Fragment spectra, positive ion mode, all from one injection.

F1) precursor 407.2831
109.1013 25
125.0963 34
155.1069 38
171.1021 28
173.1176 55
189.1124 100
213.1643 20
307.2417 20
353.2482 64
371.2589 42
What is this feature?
Low-mass fragments fit 173.1176 C9H17O3+, 171.1021 C9H15O3+, 155.1069 C9H15O2+, 125.0963 C8H13O+, 109.1013 C8H13+. RT 242 s.

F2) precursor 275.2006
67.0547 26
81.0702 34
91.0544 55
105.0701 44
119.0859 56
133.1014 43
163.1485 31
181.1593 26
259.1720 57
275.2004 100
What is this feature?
Ion formula C18H27O2+; adduct and structure open. Class: Fatty Acyls. Confidence 1.00. RT 248 s.

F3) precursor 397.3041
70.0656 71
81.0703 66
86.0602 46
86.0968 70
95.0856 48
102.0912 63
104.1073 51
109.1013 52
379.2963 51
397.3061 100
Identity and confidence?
Tentative composition C22H41N2O4+. A better scan would help confirm this. Confidence 0.66. RT 250 s.

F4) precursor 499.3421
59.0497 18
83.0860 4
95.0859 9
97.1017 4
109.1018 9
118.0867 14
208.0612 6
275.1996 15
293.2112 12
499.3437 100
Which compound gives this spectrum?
Tentative composition C31H47O5+. A better scan would help confirm this. Confidence 0.69. RT 254 s.

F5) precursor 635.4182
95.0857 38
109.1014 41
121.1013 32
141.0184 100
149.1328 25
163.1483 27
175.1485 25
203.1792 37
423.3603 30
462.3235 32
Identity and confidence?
Ion C36H59O9+, likely [M+H]+ of C36H58O9; structure open. Confidence 0.88. RT 268 s.
Candidates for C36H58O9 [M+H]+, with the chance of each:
  soyasapogenol B 3-O-beta-glucuronide, CC1(C)CC(O)C2(C)CCC3(C)C(=CCC4C5(C)CCC(OC6OC(C(=O)O)C(O)C(O)C6O)C(C)(CO)C5CCC43C)C2C1 0.17
  other 0.83

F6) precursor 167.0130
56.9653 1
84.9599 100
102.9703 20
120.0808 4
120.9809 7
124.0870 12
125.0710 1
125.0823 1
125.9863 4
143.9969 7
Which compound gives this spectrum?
Probably not a sample metabolite as such: calcium adduct ion, CaC5H7N2O2+. Confidence 0.86. RT 268 s.

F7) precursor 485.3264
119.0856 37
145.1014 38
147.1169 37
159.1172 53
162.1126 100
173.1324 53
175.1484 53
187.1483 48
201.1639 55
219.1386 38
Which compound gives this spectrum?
Ion C30H45O5+, likely [M+H]+ of C30H44O5; structure open. Class: Prenol lipids. Confidence 0.85. RT 270 s.

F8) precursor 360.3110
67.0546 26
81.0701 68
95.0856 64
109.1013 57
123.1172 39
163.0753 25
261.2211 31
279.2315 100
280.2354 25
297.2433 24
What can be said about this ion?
Ion C20H42NO4+, likely [M+NH4]+ of C20H38O4; structure open. Confidence 0.87. RT 280 s.

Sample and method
Organism or sample type: Mus musculus
Instrument: Q Exactive
Sample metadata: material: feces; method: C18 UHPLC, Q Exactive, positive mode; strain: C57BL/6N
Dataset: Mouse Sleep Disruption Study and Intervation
